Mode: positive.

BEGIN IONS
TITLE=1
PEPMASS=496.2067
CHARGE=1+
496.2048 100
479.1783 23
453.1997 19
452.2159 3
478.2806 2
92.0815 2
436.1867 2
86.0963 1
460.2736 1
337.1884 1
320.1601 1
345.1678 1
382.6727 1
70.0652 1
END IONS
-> Tentative formulas, best first: C24H29F3N3O5+ (score 0.20, explains 77%); C24H31N3NaO7+ (score 0.20, explains 77%). Mass differences fit CO2 to 452.2159. Small ions: 86.0963 C5H12N+. Retention time: 10.2 min.

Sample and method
Source: Homo sapiens
Method: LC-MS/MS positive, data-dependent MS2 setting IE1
Extract: wet
Material: stool
Treatment: omnivore diet
Data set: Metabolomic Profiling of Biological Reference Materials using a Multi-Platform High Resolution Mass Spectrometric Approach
